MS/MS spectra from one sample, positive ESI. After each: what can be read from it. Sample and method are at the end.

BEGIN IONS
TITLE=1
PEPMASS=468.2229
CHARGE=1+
119.0858 26 C9H11+
145.1013 25 C11H13+
149.0964 24 C10H13O+
159.1172 24 C12H15+
161.0963 24 C11H13O+
199.1119 25 C14H15O+
203.1068 27 C13H15O2+
281.1535 24
295.1320 25
309.1485 25 C20H21O3+
327.1594 38 C20H23O4+
341.1752 35 C21H25O4+
355.1540 42 C21H23O5+
359.1482 26
369.2068 29
373.1645 44 C21H25O6+ (loss of C2H9NO3)
387.1785 47
387.2259 32
391.1765 36 C21H27O7+ (loss of C2H7NO2)
397.2074 24
401.1557 52
405.1905 52 C22H29O7+ (loss of CH5NO2)
415.1644 49
415.2128 40
419.1668 49
433.1794 100
433.2289 39
451.1949 63
END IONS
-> Ion C23H34NO9+, likely [M+NH4]+ of C23H30O9; structure open. Estimated probability 0.96. It comes off at 436 s.

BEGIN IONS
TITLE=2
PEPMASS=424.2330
241.1232 23
255.1382 24
269.1175 20
269.1532 21
283.1329 26
288.1962 26 C18H26NO2+
297.1490 24 C19H21O3+
301.1437 27
311.1281 24 C19H19O4+
311.1644 21 C20H23O3+
315.1592 28 C19H23O4+
325.1801 31 C21H25O3+ (loss of CH9NO4)
329.1385 41 C19H21O5+ (loss of C3H13NO2)
329.1754 26 C20H25O4+ (loss of C2H9NO3)
343.1539 52 C20H23O5+ (loss of C2H11NO2)
343.1913 46 C21H27O4+ (loss of CH7NO3)
347.1490 30 C19H23O6+ (loss of C3H11NO)
353.1750 20 C22H25O4+ (loss of H9NO3)
357.1331 26
361.1645 51 C20H25O6+ (loss of C2H9NO)
361.2027 27
371.1481 35
371.1865 50 C22H27O5+ (loss of 2 H2O + NH3)
375.1438 42
389.1587 100
389.1978 77
407.1699 82
407.2096 35
END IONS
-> Composition C22H34NO7+; not identified further. Estimated probability 0.99. It comes off at 414 s.

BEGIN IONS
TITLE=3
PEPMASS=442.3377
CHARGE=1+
97.0649 4
99.0805 4 C6H11O+
101.0963 4 C6H13O+
115.0755 14 C6H11O2+
117.0911 100 C6H13O2+
175.1331 39 C9H19O3+
233.1750 19 C12H25O4+
251.1856 7 C12H27O5+
347.1490 4
361.1647 3
375.1413 4
379.1746 4
389.1577 4
389.1973 4
393.1515 5
407.1646 7
407.2085 4
425.1804 4
425.3112 14 C21H45O8+ (loss of NH3)
END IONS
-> [M+NH4]+ of C21H44O8, probably PPG (7), CC(O)COC(C)COC(C)COC(C)COC(C)COC(C)COC(C)CO. Likely class: Organooxygen compounds. Estimated probability 0.73. It comes off at 418 s.
Chance of each structure for C21H44O8 [M+NH4]+: PPG (7), CC(O)COC(C)COC(C)COC(C)COC(C)COC(C)COC(C)CO 73%; CC(O)COCC(C)OCC(C)OCC(C)OCC(C)OCC(C)OCC(C)O 4%; other 23%

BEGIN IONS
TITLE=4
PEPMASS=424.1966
241.1232 17 C16H17O2+
255.1380 17 C17H19O2+
269.1534 20 C18H21O2+
283.1328 28 C18H19O3+
283.1689 17 C19H23O2+
297.1486 26 C19H21O3+
301.1436 23 C18H21O4+
311.1277 24 C19H19O4+
311.1643 20 C20H23O3+
315.1591 27 C19H23O4+
325.1433 25 C20H21O4+ (loss of CH9NO4)
325.1802 26
329.1382 36 C19H21O5+ (loss of C2H9NO3)
329.1753 24 C20H25O4+ (loss of CH5NO4)
343.1537 49 C20H23O5+ (loss of CH7NO3)
343.1909 36
347.1490 27 C19H23O6+ (loss of C2H7NO2)
353.1748 19
357.1334 28 C20H21O6+ (loss of CH9NO2)
361.1644 54 C20H25O6+ (loss of CH5NO2)
361.2023 17
371.1477 33
371.1858 46
375.1437 33 C20H23O7+ (loss of CH7NO)
389.1586 100
389.1979 66
407.1698 89 C21H27O8+ (loss of NH3)
407.2094 23
END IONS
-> Ion C21H30NO8+, likely [M+NH4]+ of C21H26O8; structure open. Estimated probability 0.95. It comes off at 400 s.

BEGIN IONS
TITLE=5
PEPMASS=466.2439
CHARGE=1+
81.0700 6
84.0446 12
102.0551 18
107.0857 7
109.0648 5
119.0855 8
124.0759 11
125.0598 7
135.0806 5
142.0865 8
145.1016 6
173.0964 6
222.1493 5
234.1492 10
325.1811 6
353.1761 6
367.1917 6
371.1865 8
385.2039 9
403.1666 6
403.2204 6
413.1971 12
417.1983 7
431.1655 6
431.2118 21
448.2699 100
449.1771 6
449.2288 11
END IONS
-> Ion C24H36NO8+, likely [M+NH4]+ of C24H32O8; structure open. It comes off at 440 s.

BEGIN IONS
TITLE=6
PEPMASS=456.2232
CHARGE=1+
103.0755 12 C5H11O2+
107.0856 3
109.0649 4 C7H9O+
115.0752 4
117.0912 7 C6H13O2+
119.0859 4
131.0704 100 C6H11O3+
189.1122 4
287.1281 4
297.1489 4
301.1444 5
315.1230 4
315.1597 5 C19H23O4+
329.1386 3
343.1541 6 C20H23O5+
347.1494 3
357.1697 5 C21H25O5+ (loss of CH9NO4)
361.1652 7 C20H25O6+ (loss of C2H9NO3)
375.1802 7 C21H27O6+ (loss of CH7NO3)
375.2187 4
379.1764 4
389.1600 7 C21H25O7+ (loss of CH9NO2)
393.1939 6
403.1706 9
403.2141 4
407.1733 10
421.1851 13 C22H29O8+ (loss of H2O + NH3)
439.2006 5
END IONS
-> Ion C22H34NO9+, likely [M+NH4]+ of C22H30O9; structure open. This scan alone may not settle the call. Estimated probability 0.92. It comes off at 422 s.

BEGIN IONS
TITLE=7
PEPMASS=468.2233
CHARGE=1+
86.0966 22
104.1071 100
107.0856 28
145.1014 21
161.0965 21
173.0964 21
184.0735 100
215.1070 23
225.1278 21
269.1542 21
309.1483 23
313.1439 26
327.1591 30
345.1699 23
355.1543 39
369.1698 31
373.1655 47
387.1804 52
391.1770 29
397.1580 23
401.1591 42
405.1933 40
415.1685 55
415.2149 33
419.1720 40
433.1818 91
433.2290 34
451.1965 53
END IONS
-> Precursor loses NH3 to 451.1965. Fragments with one fitting formula: 145.1014 C11H13+, 107.0856 C8H11+, 104.1071 C5H14NO+, 86.0966 C5H12N+. Possible markers: 104.1071 (choline). Formula: undetermined. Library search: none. It comes off at 412 s.

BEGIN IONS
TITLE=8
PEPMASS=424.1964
241.1228 21 C16H17O2+
269.1531 25 C18H21O2+
283.1328 30 C18H19O3+
283.1689 20 C19H23O2+
287.1283 20 C17H19O4+
297.1485 23 C19H21O3+
301.1437 33 C18H21O4+
311.1278 22 C19H19O4+
311.1645 25 C20H23O3+
315.1591 29 C19H23O4+
325.1436 20 C20H21O4+ (loss of CH9NO4)
325.1803 29
329.1384 44 C19H21O5+ (loss of C2H9NO3)
329.1755 31 C20H25O4+ (loss of CH5NO4)
343.1535 46 C20H23O5+ (loss of CH7NO3)
343.1910 51
347.1491 29 C19H23O6+ (loss of C2H7NO2)
353.1753 22
357.1319 30
361.1643 56 C20H25O6+ (loss of CH5NO2)
361.2024 31
371.1476 36
371.1860 62
375.1422 38
389.1584 100
389.1978 92
407.1693 85 C21H27O8+ (loss of NH3)
407.2088 43
END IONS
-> Ion C21H30NO8+, likely [M+NH4]+ of C21H26O8; structure open. Estimated probability 0.93. It comes off at 419 s.

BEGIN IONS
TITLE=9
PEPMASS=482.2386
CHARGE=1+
104.1070 31
107.0856 35 C8H11+
109.0647 34 C7H9O+
119.0856 33 C9H11+
133.1012 29 C10H13+
135.0806 31 C9H11O+
323.1648 35 C21H23O3+
327.1591 38
341.1382 29
341.1752 35 C21H25O4+
355.1537 37 C21H23O5+
359.1485 29
369.1706 50 C22H25O5+
383.1859 51 C23H27O5+ (loss of CH9NO4)
387.1376 39
387.1861 38
401.1488 35
401.2003 71
411.1769 39
415.1795 38
419.1674 34
419.2161 44 C19H33NO9+•
429.1922 86 C24H29O7+ (loss of 2 H2O + NH3)
433.1865 39 C23H29O8+ (loss of CH7NO)
447.1574 48
447.2082 100
465.1714 41
465.2231 47
END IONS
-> Composition C24H36NO9+; not identified further. Estimated probability 0.99. It comes off at 399 s.

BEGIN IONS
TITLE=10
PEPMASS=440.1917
241.1231 20 C16H17O2+
271.1334 21 C17H19O3+
299.1287 25 C18H19O4+
299.1649 34 C19H23O3+
313.1439 23 C19H21O4+
313.1802 25 C20H25O3+
317.1385 22 C18H21O5+
327.1229 22 C19H19O5+
327.1598 35 C20H23O4+
331.1547 25 C19H23O5+
341.1755 40
345.1333 34 C19H21O6+ (loss of C2H9NO3)
345.1701 37 C20H25O5+ (loss of CH5NO4)
359.1485 26 C20H23O6+ (loss of CH7NO3)
359.1861 60
363.1438 30 C19H23O7+ (loss of C2H7NO2)
369.1703 21
373.1657 30
377.1591 39 C20H25O7+ (loss of CH5NO2)
377.1978 32
387.1422 28
387.1812 64
391.1388 34 C20H23O8+ (loss of CH7NO)
391.1779 23
405.1525 63
405.1924 100
423.1541 48
423.2041 45
END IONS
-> Ion C21H30NO9+, likely [M+NH4]+ of C21H26O9; structure open. Estimated probability 0.93. It comes off at 393 s.

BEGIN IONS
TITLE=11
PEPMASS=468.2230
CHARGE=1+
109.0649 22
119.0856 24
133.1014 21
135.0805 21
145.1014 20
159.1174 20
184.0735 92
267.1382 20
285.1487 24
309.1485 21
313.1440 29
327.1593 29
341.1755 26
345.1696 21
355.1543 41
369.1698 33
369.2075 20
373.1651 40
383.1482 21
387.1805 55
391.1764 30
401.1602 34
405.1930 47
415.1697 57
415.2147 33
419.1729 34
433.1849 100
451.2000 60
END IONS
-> Fragments with one fitting formula: 159.1174 C12H15+, 145.1014 C11H13+, 135.0805 C9H11O+, 133.1014 C10H13+, 119.0856 C9H11+, 109.0649 C7H9O+. Formula: undetermined. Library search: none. It comes off at 400 s.

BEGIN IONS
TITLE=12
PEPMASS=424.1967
255.1377 29 C17H19O2+
269.1537 26 C18H21O2+
283.1330 31 C18H19O3+
283.1691 26 C19H23O2+
297.1486 29 C19H21O3+
301.1433 33 C18H21O4+
311.1281 25 C19H19O4+
311.1643 30 C20H23O3+
315.1590 35 C19H23O4+
325.1800 33
329.1379 47 C19H21O5+ (loss of C2H9NO3)
329.1753 37 C20H25O4+ (loss of CH5NO4)
343.1534 41 C20H23O5+ (loss of CH7NO3)
343.1907 54
347.1484 37 C19H23O6+ (loss of C2H7NO2)
347.1859 25 C20H27O5+ (loss of CH3NO3)
357.1319 30
357.1706 29
361.1641 64 C20H25O6+ (loss of CH5NO2)
361.2020 36
371.1472 26
371.1857 70
375.1434 52 C20H23O7+ (loss of CH7NO)
375.1822 26
389.1582 98
389.1972 100
407.1692 89
407.2083 60
END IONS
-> Ion C21H30NO8+, likely [M+NH4]+ of C21H26O8; structure open. Estimated probability 0.92. It comes off at 432 s.

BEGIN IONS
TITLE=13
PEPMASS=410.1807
255.1385 22 C17H19O2+
269.1176 21 C17H17O3+
269.1536 27 C18H21O2+
283.1326 19 C18H19O3+
283.1692 18 C19H23O2+
287.1277 21 C17H19O4+
287.1640 17 C18H23O3+
297.1485 25 C19H21O3+
301.1435 23 C18H21O4+
311.1642 29
315.1223 27 C18H19O5+ (loss of C2H9NO3)
315.1591 34 C19H23O4+ (loss of CH5NO4)
329.1378 38 C19H21O5+ (loss of CH7NO3)
329.1751 55
333.1328 19 C18H21O6+ (loss of C2H7NO2)
333.1699 27 C19H25O5+ (loss of CH3NO3)
343.1543 19
347.1485 39 C19H23O6+ (loss of CH5NO2)
347.1856 34
357.1321 18
357.1697 61
361.1273 23
361.1653 27
375.1425 61
375.1806 100
393.1531 61
393.1917 69
410.1754 18
END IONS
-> Ion C20H28NO8+, likely [M+NH4]+ of C20H24O8; structure open. Estimated probability 0.93. It comes off at 403 s.

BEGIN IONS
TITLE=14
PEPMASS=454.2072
236.1498 17 C10H22NO5+
241.1230 16 C16H17O2+
267.1380 19
269.1536 17 C18H21O2+
271.1327 16 C17H19O3+
285.1484 17 C18H21O3+
299.1281 17
313.1431 21 C19H21O4+
327.1590 25 C20H23O4+
331.1538 20 C19H23O5+
341.1384 28 C20H21O5+
341.1751 19 C21H25O4+
345.1698 20 C20H25O5+
355.1532 25
355.1909 25
359.1488 34 C20H23O6+ (loss of C2H9NO3)
373.1646 53 C21H25O6+ (loss of CH7NO3)
373.2024 26
377.1591 27 C20H25O7+ (loss of C2H7NO2)
383.1889 20
387.1414 24
391.1755 43 C21H27O7+ (loss of CH5NO2)
401.1584 47
401.1972 42
405.1519 34
419.1697 100 C22H27O8+ (loss of H2O + NH3)
419.2109 35
437.1794 53
END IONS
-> Ion C22H32NO9+, likely [M+NH4]+ of C22H28O9; structure open. Likely class: Prenol lipids. Estimated probability 0.88. It comes off at 387 s.

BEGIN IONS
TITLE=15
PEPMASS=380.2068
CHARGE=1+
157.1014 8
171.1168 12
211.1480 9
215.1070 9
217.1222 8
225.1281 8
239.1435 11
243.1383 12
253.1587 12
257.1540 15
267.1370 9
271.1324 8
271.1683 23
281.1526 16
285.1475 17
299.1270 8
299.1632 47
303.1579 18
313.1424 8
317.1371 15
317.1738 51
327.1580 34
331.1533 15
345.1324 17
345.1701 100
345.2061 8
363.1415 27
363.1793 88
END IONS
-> Ion C20H30NO6+, likely [M+NH4]+ of C20H26O6; structure open. It comes off at 435 s.

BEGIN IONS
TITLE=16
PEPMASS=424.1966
241.1228 21 C16H17O2+
269.1540 22 C18H21O2+
283.1329 33 C18H19O3+
283.1694 21 C19H23O2+
288.1961 27 C18H26NO2+
297.1488 22 C19H21O3+
301.1437 25 C18H21O4+
311.1278 25 C19H19O4+
311.1645 24 C20H23O3+
315.1592 36 C19H23O4+
325.1434 25 C20H21O4+ (loss of CH9NO4)
325.1801 31
329.1386 42 C19H21O5+ (loss of C2H9NO3)
329.1755 27 C20H25O4+ (loss of CH5NO4)
343.1538 60 C20H23O5+ (loss of CH7NO3)
343.1911 49
347.1489 29 C19H23O6+ (loss of C2H7NO2)
357.1333 31 C20H21O6+ (loss of CH9NO2)
361.1645 54 C20H25O6+ (loss of CH5NO2)
361.2025 26
371.1481 35
371.1862 51
375.1417 43
389.1586 100
389.1977 79
407.1697 87 C21H27O8+ (loss of NH3)
407.2095 35
424.1935 20 precursor
END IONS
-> Composition C21H30NO8+; not identified further. Estimated probability 1.00. It comes off at 413 s.

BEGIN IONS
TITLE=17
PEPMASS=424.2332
145.1014 26 C11H13+
157.1011 26 C12H13+
255.1381 30
269.1193 26
283.1330 35
283.1690 26 C19H23O2+
301.1440 34
311.1278 31 C19H19O4+
311.1643 27 C20H23O3+
315.1590 34 C19H23O4+
325.1801 31 C21H25O3+ (loss of CH9NO4)
329.1384 46 C19H21O5+ (loss of C3H13NO2)
329.1750 36 C20H25O4+ (loss of C2H9NO3)
343.1537 46 C20H23O5+ (loss of C2H11NO2)
343.1904 56 C21H27O4+ (loss of CH7NO3)
347.1484 40 C19H23O6+ (loss of C3H11NO)
347.1861 32 C20H27O5+ (loss of C2H7NO2)
353.1747 26 C22H25O4+ (loss of H9NO3)
357.1324 30
361.1644 66 C20H25O6+ (loss of C2H9NO)
361.2021 35 C21H29O5+ (loss of CH5NO2)
371.1475 36
371.1861 60 C22H27O5+ (loss of 2 H2O + NH3)
375.1411 48
389.1581 100
389.1973 100 C22H29O6+ (loss of H2O + NH3)
407.1693 92
407.2089 57
END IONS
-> Ion C22H34NO7+, likely [M+NH4]+ of C22H30O7; structure open. Estimated probability 0.89. It comes off at 430 s.

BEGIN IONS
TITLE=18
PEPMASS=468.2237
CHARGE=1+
107.0856 26 C8H11+
111.0441 33 C6H7O2+
131.0855 25 C10H11+
135.0806 30 C9H11O+
147.0806 41 C10H11O+
163.0757 30 C10H11O2+
175.0751 27 C11H11O2+
177.0912 43 C11H13O2+
195.1016 28 C11H15O3+
203.0703 80 C12H11O3+
207.0653 52 C11H11O4+
273.1124 42 C16H17O4+
327.1588 25 C20H23O4+
337.1440 53 C21H21O4+
355.1538 54 C21H23O5+
365.1378 50 C22H21O5+
373.1646 27 C21H25O6+ (loss of C2H9NO3)
383.1480 90
387.1774 37
387.2248 25
391.1757 26 C21H27O7+ (loss of C2H7NO2)
401.1587 100
405.1910 32 C22H29O7+ (loss of CH5NO2)
415.1675 57
415.2159 25
419.1710 99 C22H27O8+ (loss of CH7NO)
433.1801 81
451.1955 43 C23H31O9+ (loss of NH3)
END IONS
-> Ion C23H34NO9+, likely [M+NH4]+ of C23H30O9; structure open. Estimated probability 0.96. It comes off at 430 s.

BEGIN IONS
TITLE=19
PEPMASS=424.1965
241.1230 14 C16H17O2+
255.1380 18 C17H19O2+
269.1527 13
283.1328 27 C18H19O3+
283.1691 15 C19H23O2+
297.1483 24 C19H21O3+
299.1642 13 C19H23O3+
301.1432 23 C18H21O4+
311.1279 21 C19H19O4+
315.1588 25 C19H23O4+
325.1433 22 C20H21O4+ (loss of CH9NO4)
325.1803 18
329.1382 31 C19H21O5+ (loss of C2H9NO3)
329.1751 14 C20H25O4+ (loss of CH5NO4)
343.1537 54 C20H23O5+ (loss of CH7NO3)
343.1908 25
347.1490 23 C19H23O6+ (loss of C2H7NO2)
357.1328 17 C20H21O6+ (loss of CH9NO2)
361.1646 55 C20H25O6+ (loss of CH5NO2)
361.2027 15
371.1479 40
371.1864 32
375.1436 27 C20H23O7+ (loss of CH7NO)
389.1587 100
389.1981 45
407.1696 74 C21H27O8+ (loss of NH3)
407.2090 19
424.1953 17 precursor
END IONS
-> Ion C21H30NO8+, likely [M+NH4]+ of C21H26O8; structure open. Estimated probability 0.96. It comes off at 387 s.

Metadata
Source given for the study: Ocean Environmental Samples
MS platform: Q Exactive
Method: Q Exactive
Data set: 220420 EcoHABMBARI0421 EnvMetabOrbi
